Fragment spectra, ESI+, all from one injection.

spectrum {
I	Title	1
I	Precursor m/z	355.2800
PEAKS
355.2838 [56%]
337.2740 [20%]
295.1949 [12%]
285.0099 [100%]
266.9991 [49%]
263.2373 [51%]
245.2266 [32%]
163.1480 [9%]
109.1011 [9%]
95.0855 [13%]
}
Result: Reads as siloxane background ion. Eluted at 522 s.

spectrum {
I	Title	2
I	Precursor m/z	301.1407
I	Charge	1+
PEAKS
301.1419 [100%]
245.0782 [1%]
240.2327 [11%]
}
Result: The ion is C16H22NaO4+. This ion alone may not settle the call. Eluted at 500 s.

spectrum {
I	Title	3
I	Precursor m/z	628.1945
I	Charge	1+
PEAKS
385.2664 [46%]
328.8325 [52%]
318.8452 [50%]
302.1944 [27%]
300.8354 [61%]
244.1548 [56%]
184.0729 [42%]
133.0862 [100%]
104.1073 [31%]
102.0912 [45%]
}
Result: By mass alone: 133.0862 C6H13O3+, 104.1073 C5H14NO+, 102.0912 C5H12NO+. Commonly read as 133.0862 (polyethylene glycol unit), 104.1073 (choline), though other structures fit. Eluted at 617 s.

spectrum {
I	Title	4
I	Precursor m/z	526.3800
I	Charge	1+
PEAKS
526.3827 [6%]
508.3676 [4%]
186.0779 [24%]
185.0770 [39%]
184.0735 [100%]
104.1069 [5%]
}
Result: Tentative composition C26H55NO7P+. What was isolated is the M+2 isotope of that ion. Eluted at 527 s.

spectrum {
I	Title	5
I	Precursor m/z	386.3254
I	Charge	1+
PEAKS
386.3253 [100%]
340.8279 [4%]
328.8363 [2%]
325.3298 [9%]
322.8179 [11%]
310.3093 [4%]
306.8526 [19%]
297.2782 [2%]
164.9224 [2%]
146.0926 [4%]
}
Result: Tentative composition C22H44NO4+. This scan alone may not settle the call. Eluted at 601 s.

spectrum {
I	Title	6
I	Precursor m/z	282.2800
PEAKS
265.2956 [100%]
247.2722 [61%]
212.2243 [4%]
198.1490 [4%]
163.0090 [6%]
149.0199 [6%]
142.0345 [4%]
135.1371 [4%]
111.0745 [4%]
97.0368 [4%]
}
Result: Tentative composition C18H36NO+. This scan alone may not settle the call. Much of the strong signal is not assigned to this ion. Eluted at 580 s.

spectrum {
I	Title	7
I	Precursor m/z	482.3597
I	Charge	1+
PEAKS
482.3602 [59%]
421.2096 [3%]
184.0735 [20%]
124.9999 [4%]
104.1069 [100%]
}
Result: Likely the lipid LPC O-16:0 (C24H52NO6P, [M+H]+). Eluted at 505 s.
Assigned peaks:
104.1069 C5H14NO+
184.0735 C5H15NO4P+
482.3602 C24H53NO6P+ (precursor)

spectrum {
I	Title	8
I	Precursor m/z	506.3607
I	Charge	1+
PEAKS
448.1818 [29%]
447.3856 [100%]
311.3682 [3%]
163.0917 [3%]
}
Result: The ion is C26H53NO6P+. This scan alone may not settle the call. Much of the strong signal is not assigned to this ion. Eluted at 548 s.

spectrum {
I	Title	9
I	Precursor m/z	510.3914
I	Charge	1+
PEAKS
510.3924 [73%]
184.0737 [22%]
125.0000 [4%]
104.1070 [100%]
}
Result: Likely the lipid LPC O-18:0 (C26H56NO6P, [M+H]+). Eluted at 605 s.
Assigned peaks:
104.1070 C5H14NO+
125.0000 C2H6O4P+
184.0737 C5H15NO4P+
510.3924 C26H57NO6P+ (precursor)

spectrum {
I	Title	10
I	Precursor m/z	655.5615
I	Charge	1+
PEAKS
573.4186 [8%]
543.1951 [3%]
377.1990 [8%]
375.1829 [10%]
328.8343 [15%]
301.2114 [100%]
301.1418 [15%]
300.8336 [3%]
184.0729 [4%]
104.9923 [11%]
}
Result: Tentative composition C38H75N2O6+. This scan alone may not settle the call. Eluted at 531 s.
Assigned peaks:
301.2114 C15H29N2O4+

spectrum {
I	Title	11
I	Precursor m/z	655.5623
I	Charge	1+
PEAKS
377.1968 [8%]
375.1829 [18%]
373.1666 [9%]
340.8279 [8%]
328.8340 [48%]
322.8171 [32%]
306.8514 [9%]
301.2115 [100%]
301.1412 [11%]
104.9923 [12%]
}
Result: Tentative composition C38H75N2O6+. This scan alone may not settle the call. Eluted at 540 s.
Assigned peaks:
301.2115 C15H29N2O4+

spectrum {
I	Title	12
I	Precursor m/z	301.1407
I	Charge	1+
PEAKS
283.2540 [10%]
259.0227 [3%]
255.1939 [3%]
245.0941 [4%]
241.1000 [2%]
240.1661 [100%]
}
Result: Tentative composition C16H22NaO4+. This scan alone may not settle the call. Much of the strong signal is not assigned to this ion. Eluted at 595 s.

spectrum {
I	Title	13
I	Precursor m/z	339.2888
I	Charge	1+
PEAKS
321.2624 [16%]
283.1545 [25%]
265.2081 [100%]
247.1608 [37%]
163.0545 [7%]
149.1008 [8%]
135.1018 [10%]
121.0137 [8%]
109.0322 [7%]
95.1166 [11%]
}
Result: The ion is C21H39O3+. This scan alone may not settle the call. Much of the strong signal is not assigned to this ion. Eluted at 599 s.

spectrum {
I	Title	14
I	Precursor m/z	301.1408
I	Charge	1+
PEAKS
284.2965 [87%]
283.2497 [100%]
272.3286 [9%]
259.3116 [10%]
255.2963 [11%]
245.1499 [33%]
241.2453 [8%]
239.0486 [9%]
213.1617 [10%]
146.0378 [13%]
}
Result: Tentative composition C16H22NaO4+. This scan alone may not settle the call. Much of the strong signal is not assigned to this ion. Eluted at 539 s.

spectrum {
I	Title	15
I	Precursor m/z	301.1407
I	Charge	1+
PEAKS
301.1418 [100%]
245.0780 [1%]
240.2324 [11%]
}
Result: The ion is C16H22NaO4+. This ion alone may not settle the call. Eluted at 510 s.

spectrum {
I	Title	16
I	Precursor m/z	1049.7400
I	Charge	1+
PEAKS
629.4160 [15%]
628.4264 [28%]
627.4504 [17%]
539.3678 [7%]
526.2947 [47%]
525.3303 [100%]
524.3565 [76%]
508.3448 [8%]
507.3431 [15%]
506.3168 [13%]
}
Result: Tentative composition C52H109N2O14P2+. What was isolated is the M+2 isotope of that ion. Eluted at 551 s.

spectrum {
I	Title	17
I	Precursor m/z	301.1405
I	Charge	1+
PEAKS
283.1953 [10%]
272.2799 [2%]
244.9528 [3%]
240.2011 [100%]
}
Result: Tentative composition C16H22NaO4+. This scan alone may not settle the call. Much of the strong signal is not assigned to this ion. Eluted at 530 s.

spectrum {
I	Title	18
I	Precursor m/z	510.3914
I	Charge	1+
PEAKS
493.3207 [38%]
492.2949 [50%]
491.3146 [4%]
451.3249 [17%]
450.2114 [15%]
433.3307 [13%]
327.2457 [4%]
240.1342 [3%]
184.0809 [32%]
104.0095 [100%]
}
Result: Tentative composition C26H57NO6P+. This scan alone may not settle the call. Eluted at 605 s.

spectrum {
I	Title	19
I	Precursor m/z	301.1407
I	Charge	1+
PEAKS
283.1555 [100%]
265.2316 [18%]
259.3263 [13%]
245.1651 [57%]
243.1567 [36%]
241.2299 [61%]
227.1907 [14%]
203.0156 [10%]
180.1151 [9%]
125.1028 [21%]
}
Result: Tentative composition C16H22NaO4+. This scan alone may not settle the call. Eluted at 569 s.

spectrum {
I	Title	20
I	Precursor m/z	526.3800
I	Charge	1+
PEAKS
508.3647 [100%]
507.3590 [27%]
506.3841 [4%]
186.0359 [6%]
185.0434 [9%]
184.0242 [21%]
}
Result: Tentative composition C26H55NO7P+. What was isolated is the M+2 isotope of that ion. Eluted at 555 s.

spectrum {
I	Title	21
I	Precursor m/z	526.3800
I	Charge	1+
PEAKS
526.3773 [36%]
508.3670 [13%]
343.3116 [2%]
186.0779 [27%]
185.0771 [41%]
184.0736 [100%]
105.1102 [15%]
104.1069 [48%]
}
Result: Tentative composition C26H55NO7P+. What was isolated is the M+2 isotope of that ion. Eluted at 554 s.

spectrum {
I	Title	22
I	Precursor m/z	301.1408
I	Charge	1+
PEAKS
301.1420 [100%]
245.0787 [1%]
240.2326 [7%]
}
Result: Tentative composition C16H22NaO4+. This scan alone may not settle the call. Eluted at 539 s.

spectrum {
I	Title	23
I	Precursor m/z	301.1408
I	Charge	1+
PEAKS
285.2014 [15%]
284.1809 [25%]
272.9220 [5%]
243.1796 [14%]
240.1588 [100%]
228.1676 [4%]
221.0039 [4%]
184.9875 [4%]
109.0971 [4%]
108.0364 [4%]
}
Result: The ion is C16H22NaO4+. This ion alone may not settle the call. Much of the strong signal is not assigned to this ion. Eluted at 631 s.

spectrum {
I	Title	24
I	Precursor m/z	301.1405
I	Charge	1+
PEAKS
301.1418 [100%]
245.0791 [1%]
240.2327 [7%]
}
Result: Tentative composition C16H22NaO4+. This scan alone may not settle the call. Eluted at 530 s.

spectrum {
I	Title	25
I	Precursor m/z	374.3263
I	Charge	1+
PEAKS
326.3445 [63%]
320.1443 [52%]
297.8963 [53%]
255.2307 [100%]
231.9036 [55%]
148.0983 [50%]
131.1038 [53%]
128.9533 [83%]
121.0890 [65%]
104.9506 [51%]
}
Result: Tentative composition C21H44NO4+. This scan alone may not settle the call. Eluted at 600 s.

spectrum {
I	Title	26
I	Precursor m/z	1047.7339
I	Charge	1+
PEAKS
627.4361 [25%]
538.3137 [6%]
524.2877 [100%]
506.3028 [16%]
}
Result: Tentative composition C52H109N2O14P2+. This scan alone may not settle the call. Much of the strong signal is not assigned to this ion. Eluted at 551 s.

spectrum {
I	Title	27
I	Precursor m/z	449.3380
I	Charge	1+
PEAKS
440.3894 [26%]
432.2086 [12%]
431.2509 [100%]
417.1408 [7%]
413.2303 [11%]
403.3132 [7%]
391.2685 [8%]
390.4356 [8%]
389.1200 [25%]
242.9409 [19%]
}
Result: Tentative composition C26H45N2O4+. This scan alone may not settle the call. Much of the strong signal is not assigned to this ion. Eluted at 633 s.

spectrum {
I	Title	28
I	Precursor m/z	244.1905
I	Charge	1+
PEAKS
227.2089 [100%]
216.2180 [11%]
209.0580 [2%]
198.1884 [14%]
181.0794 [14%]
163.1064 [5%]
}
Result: Tentative composition C13H26NO3+. Much of the strong signal is not assigned to this ion. Eluted at 628 s.

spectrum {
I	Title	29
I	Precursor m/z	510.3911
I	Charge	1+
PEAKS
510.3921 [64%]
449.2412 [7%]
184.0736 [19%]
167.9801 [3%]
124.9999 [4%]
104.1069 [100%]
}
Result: Likely the lipid LPC O-18:0 (C26H56NO6P, [M+H]+). Eluted at 612 s.
Assigned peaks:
104.1069 C5H14NO+
124.9999 C2H6O4P+
184.0736 C5H15NO4P+
510.3921 C26H57NO6P+ (precursor)

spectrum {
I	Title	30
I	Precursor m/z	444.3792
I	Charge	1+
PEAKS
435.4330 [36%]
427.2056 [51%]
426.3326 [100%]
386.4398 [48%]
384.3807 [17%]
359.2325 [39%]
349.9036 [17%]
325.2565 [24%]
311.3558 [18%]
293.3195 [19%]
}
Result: Reads as siloxane background ion. This scan alone may not settle the call. Eluted at 594 s.

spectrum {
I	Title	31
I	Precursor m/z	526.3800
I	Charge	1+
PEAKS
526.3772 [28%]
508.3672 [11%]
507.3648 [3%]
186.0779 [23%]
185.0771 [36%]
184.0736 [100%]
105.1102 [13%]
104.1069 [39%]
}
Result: Tentative composition C26H55NO7P+. What was isolated is the M+2 isotope of that ion. Eluted at 545 s.

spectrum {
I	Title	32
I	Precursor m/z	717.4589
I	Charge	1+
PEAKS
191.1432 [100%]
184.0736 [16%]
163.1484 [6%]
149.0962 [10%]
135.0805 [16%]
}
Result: Likely Antioxidant TH-1790, Cc1cc(C(C)(C)C)c(O)c(C)c1Cn1c(=O)n(Cc2c(C)cc(C(C)(C)C)c(O)c2C)c(=O)n(Cc2c(C)cc(C(C)(C)C)c(O)c2C)c1=O (C42H57N3O6, [M+NH4]+). Eluted at 636 s.
Ranked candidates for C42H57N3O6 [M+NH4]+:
Antioxidant TH-1790, Cc1cc(C(C)(C)C)c(O)c(C)c1Cn1c(=O)n(Cc2c(C)cc(C(C)(C)C)c(O)c2C)c(=O)n(Cc2c(C)cc(C(C)(C)C)c(O)c2C)c1=O (82%)
none of these (18%)
Assigned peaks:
135.0805 C9H11O+
149.0962 C10H13O+
163.1484 C12H19+
191.1432 C13H19O+

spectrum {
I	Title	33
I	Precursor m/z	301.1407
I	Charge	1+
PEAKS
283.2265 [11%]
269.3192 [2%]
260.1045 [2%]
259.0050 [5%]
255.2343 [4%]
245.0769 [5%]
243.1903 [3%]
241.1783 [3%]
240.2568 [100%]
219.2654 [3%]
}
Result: Tentative composition C16H22NaO4+. This scan alone may not settle the call. Much of the strong signal is not assigned to this ion. Eluted at 585 s.

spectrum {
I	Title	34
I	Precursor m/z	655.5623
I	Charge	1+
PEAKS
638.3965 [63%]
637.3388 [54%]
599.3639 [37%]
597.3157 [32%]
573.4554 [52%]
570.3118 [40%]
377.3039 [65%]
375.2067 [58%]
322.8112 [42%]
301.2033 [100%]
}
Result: Tentative composition C38H75N2O6+. This scan alone may not settle the call. Eluted at 542 s.

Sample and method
Mass spectrometer: LTQ Velos ETD
Run type: pooled QC
Method: LC-MS/MS lipidomics, positive mode
Project: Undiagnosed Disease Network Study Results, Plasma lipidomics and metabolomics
